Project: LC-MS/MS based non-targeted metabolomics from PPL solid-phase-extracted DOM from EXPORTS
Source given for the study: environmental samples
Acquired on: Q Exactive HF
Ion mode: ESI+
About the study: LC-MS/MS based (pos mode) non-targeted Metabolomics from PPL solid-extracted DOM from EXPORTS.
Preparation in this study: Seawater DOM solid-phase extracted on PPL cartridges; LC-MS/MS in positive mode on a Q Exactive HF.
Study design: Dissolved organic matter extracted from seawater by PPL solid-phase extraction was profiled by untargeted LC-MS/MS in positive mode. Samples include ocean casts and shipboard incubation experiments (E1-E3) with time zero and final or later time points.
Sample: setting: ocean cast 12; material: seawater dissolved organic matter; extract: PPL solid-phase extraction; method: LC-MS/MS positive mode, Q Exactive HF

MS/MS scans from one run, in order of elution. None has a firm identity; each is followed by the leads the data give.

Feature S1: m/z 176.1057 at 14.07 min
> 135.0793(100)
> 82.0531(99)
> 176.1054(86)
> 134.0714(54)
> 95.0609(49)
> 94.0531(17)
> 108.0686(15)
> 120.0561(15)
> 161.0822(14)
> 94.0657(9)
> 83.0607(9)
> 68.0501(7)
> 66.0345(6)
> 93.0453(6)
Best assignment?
Low-mass fragments fit 161.0822 C8H9N4+, 134.0714 C7H8N3+, 120.0561 C6H6N3+, 94.0657 C6H8N+, 68.0501 C4H6N+, 66.0345 C4H4N+. No formula scored well. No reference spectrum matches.

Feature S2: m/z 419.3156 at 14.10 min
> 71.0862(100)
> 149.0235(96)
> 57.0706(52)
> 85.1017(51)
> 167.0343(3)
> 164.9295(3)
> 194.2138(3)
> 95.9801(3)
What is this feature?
Ion C26H43O4+, likely [M+H]+ of C26H42O4; structure open. Likely class: Benzene and substituted derivatives.
Candidates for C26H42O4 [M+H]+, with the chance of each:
  Diisononyl phthalate, CC(C)CCCCCCOC(=O)c1ccccc1C(=O)OCCCCCCC(C)C 30%
  Bis(3,5,5-trimethylhexyl) phthalate, CC(CCOC(=O)c1ccccc1C(=O)OCCC(C)CC(C)(C)C)CC(C)(C)C 5%
  bis(2,4-dimethylheptyl) benzene-1,2-dicarboxylate, CCCC(C)CC(C)COC(=O)c1ccccc1C(=O)OCC(C)CC(C)CCC 3%
  not listed 62%
Annotated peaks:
  149.0235 C8H5O3+
  85.1017 C6H13+
  71.0862 C5H11+
  57.0706 C4H9+

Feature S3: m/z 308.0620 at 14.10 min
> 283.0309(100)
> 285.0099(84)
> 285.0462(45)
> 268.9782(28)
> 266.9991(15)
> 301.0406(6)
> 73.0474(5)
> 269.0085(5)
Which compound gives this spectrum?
Reads as metal adduct ion.

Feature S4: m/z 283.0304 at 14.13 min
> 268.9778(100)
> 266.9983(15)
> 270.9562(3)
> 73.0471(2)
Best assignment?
Reads as inorganic or metal-containing ion.

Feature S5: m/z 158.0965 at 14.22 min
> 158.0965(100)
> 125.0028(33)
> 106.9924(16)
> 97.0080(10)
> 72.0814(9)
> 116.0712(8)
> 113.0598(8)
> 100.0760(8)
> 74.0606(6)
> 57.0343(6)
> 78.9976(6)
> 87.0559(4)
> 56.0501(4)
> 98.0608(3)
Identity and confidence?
Low-mass fragments fit 56.0501 C3H6N+. No formula scored well. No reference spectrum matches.

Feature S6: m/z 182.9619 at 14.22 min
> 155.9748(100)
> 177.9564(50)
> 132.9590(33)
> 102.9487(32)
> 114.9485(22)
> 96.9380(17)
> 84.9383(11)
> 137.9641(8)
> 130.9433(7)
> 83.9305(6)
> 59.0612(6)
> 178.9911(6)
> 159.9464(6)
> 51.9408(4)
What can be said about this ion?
Reads as inorganic or metal-containing ion.

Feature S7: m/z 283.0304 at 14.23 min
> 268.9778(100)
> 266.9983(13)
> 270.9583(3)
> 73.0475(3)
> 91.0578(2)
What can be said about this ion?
Reads as inorganic or metal-containing ion.

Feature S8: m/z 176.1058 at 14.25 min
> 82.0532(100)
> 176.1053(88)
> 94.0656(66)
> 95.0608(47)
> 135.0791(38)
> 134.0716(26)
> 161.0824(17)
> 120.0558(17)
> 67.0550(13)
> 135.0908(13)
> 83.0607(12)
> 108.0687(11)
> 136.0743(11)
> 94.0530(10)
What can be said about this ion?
Low-mass fragments fit 161.0824 C8H9N4+, 134.0716 C7H8N3+, 120.0558 C6H6N3+, 94.0656 C6H8N+, 67.0550 C5H7+. No formula scored well. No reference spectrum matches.

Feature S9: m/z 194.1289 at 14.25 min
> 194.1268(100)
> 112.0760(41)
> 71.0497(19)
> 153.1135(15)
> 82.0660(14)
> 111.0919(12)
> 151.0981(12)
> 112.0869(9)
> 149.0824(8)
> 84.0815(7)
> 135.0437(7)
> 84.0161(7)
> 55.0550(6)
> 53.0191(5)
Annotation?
Low-mass fragments fit 153.1135 C7H13N4+, 151.0981 C7H11N4+, 149.0824 C7H9N4+, 112.0869 C5H10N3+, 112.0760 C6H10NO+, 111.0919 C6H11N2+, 84.0815 C5H10N+, 71.0497 C4H7O+. Often a marker: 84.0815 (lysine or pipecolate immonium); isomers are possible. No formula scored well. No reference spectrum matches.

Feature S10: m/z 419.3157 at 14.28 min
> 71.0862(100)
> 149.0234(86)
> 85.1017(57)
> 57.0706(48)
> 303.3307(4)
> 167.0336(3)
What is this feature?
Ion C26H43O4+, likely [M+H]+ of C26H42O4; structure open. Likely class: Benzene and substituted derivatives.
Candidates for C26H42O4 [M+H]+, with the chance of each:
  Diisononyl phthalate, CC(C)CCCCCCOC(=O)c1ccccc1C(=O)OCCCCCCC(C)C 30%
  Bis(3,5,5-trimethylhexyl) phthalate, CC(CCOC(=O)c1ccccc1C(=O)OCCC(C)CC(C)(C)C)CC(C)(C)C 5%
  bis(2,4-dimethylheptyl) benzene-1,2-dicarboxylate, CCCC(C)CC(C)COC(=O)c1ccccc1C(=O)OCC(C)CC(C)CCC 3%
  not listed 62%
Annotated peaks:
  149.0234 C8H5O3+
  85.1017 C6H13+
  71.0862 C5H11+
  57.0706 C4H9+

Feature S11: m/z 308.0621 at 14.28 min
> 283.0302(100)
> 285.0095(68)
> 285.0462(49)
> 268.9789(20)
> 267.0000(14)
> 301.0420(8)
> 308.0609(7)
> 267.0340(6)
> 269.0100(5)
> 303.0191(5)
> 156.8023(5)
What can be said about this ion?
Reads as metal adduct ion.

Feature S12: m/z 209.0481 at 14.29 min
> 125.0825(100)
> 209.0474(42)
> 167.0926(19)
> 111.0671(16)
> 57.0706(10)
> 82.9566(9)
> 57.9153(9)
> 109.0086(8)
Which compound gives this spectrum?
Low-mass fragments fit 111.0671 C4H7N4+, 57.0706 C4H9+. No formula scored well. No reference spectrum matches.

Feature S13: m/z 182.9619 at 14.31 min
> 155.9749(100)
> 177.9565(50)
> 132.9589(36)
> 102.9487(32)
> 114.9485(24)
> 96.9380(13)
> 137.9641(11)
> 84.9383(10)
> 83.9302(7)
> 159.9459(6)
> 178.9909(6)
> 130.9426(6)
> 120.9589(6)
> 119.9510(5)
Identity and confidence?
Reads as inorganic or metal-containing ion.

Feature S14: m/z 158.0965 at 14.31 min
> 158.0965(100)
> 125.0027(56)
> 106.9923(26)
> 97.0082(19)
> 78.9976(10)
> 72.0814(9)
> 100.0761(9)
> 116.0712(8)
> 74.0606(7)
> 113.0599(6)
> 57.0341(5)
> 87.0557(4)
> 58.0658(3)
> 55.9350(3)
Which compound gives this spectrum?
Low-mass fragments fit 58.0658 C3H8N+. No formula scored well. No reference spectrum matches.

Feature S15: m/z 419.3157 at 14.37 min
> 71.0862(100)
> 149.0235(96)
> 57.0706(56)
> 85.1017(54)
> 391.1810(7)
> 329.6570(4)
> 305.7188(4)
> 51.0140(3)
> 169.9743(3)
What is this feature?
Ion C26H43O4+, likely [M+H]+ of C26H42O4; structure open. Likely class: Benzene and substituted derivatives.
Candidates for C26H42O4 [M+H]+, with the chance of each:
  Diisononyl phthalate, CC(C)CCCCCCOC(=O)c1ccccc1C(=O)OCCCCCCC(C)C 30%
  Bis(3,5,5-trimethylhexyl) phthalate, CC(CCOC(=O)c1ccccc1C(=O)OCCC(C)CC(C)(C)C)CC(C)(C)C 5%
  bis(2,4-dimethylheptyl) benzene-1,2-dicarboxylate, CCCC(C)CC(C)COC(=O)c1ccccc1C(=O)OCC(C)CC(C)CCC 3%
  not listed 62%
Annotated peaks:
  149.0235 C8H5O3+
  85.1017 C6H13+
  71.0862 C5H11+
  57.0706 C4H9+

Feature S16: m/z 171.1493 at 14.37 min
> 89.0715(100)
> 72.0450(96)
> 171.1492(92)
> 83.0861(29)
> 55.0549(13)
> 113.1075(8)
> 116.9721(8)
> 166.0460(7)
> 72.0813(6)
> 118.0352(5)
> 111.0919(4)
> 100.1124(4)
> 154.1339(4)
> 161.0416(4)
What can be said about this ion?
Ion C9H19N2O+, likely [M+H]+ of C9H18N2O; structure open.
Candidates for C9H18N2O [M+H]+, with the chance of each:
  3-Cyclohexyl-1,1-dimethylurea, CN(C)C(=O)NC1CCCCC1 14%
  not listed 86%
Annotated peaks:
  171.1492 C9H19N2O+ (precursor)
  113.1075 C6H13N2+ loss of C3H6O
  111.0919 C6H11N2+ loss of C3H8O
  89.0715 C3H9N2O+ loss of C6H10
  83.0861 C6H11+ loss of C3H8N2O
  72.0813 C4H10N+ loss of C5H9NO
  72.0450 C3H6NO+ loss of C6H13N
  55.0549 C4H7+

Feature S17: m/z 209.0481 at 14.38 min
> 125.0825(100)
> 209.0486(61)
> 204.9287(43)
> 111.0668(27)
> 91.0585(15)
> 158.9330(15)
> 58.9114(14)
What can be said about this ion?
Low-mass fragments fit 111.0668 C4H7N4+. No formula scored well. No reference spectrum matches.

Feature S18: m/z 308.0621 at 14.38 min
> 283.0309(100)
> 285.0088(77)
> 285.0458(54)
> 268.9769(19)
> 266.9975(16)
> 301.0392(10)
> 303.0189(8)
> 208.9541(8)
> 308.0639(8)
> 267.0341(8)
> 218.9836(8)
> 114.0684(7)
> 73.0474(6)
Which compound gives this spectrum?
Reads as metal adduct ion.

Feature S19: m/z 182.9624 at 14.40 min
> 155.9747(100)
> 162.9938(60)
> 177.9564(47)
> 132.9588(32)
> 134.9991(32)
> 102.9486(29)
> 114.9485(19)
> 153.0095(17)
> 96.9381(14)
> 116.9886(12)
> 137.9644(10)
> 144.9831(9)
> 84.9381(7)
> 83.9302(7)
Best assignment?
Reads as inorganic or metal-containing ion.

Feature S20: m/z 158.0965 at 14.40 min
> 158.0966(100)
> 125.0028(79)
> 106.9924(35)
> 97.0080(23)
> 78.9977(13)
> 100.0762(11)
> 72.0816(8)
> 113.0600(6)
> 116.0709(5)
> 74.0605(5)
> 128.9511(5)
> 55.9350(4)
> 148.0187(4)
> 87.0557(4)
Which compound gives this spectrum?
No formula scored well. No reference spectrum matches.

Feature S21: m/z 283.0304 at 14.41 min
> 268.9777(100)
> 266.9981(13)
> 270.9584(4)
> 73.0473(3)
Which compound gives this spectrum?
Reads as inorganic or metal-containing ion.

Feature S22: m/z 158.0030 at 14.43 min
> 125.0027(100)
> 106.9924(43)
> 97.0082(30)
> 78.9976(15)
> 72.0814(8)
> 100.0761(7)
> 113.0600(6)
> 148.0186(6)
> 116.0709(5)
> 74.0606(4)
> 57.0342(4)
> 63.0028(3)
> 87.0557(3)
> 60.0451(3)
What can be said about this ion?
No formula scored well. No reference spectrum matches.

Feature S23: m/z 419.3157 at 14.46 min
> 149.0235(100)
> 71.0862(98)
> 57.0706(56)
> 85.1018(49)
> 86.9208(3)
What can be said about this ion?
Ion C26H43O4+, likely [M+H]+ of C26H42O4; structure open. Likely class: Benzene and substituted derivatives.
Candidates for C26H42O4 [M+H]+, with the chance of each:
  Diisononyl phthalate, CC(C)CCCCCCOC(=O)c1ccccc1C(=O)OCCCCCCC(C)C 30%
  Bis(3,5,5-trimethylhexyl) phthalate, CC(CCOC(=O)c1ccccc1C(=O)OCCC(C)CC(C)(C)C)CC(C)(C)C 5%
  bis(2,4-dimethylheptyl) benzene-1,2-dicarboxylate, CCCC(C)CC(C)COC(=O)c1ccccc1C(=O)OCC(C)CC(C)CCC 3%
  not listed 62%
Annotated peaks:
  149.0235 C8H5O3+
  85.1018 C6H13+
  71.0862 C5H11+
  57.0706 C4H9+

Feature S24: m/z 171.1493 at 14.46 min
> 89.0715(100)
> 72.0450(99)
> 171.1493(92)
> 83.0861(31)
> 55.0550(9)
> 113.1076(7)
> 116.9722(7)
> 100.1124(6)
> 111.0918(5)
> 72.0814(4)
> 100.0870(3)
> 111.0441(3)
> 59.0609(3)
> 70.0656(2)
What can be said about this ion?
Ion C9H19N2O+, likely [M+H]+ of C9H18N2O; structure open.
Candidates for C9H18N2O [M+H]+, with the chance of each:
  3-Cyclohexyl-1,1-dimethylurea, CN(C)C(=O)NC1CCCCC1 14%
  not listed 86%
Annotated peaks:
  171.1493 C9H19N2O+ (precursor)
  113.1076 C6H13N2+ loss of C3H6O
  111.0918 C6H11N2+ loss of C3H8O
  100.1124 C6H14N+ loss of C3H5NO
  89.0715 C3H9N2O+ loss of C6H10
  83.0861 C6H11+ loss of C3H8N2O
  72.0450 C3H6NO+ loss of C6H13N
  55.0550 C4H7+

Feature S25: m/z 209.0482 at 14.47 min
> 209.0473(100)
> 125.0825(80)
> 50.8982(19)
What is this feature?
Reads as inorganic or metal-containing ion. A better scan would help confirm this.

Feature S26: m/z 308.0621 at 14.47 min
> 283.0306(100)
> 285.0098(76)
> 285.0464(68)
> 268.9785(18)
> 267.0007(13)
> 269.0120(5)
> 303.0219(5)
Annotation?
Reads as metal adduct ion.

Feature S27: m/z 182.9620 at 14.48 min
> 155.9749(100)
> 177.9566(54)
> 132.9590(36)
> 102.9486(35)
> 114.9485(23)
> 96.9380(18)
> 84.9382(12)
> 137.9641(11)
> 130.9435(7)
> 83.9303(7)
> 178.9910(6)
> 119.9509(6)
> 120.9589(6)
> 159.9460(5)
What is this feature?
Reads as inorganic or metal-containing ion.

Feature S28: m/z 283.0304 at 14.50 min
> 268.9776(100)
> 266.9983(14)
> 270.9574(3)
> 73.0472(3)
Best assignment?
Reads as inorganic or metal-containing ion.

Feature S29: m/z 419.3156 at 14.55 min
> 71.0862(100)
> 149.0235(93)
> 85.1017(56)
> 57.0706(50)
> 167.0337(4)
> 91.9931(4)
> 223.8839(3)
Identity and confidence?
Ion C26H43O4+, likely [M+H]+ of C26H42O4; structure open. Likely class: Benzene and substituted derivatives.
Candidates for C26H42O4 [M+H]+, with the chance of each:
  Diisononyl phthalate, CC(C)CCCCCCOC(=O)c1ccccc1C(=O)OCCCCCCC(C)C 30%
  Bis(3,5,5-trimethylhexyl) phthalate, CC(CCOC(=O)c1ccccc1C(=O)OCCC(C)CC(C)(C)C)CC(C)(C)C 5%
  bis(2,4-dimethylheptyl) benzene-1,2-dicarboxylate, CCCC(C)CC(C)COC(=O)c1ccccc1C(=O)OCC(C)CC(C)CCC 3%
  not listed 62%
Annotated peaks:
  167.0337 C8H7O4+
  149.0235 C8H5O3+
  85.1017 C6H13+
  71.0862 C5H11+
  57.0706 C4H9+
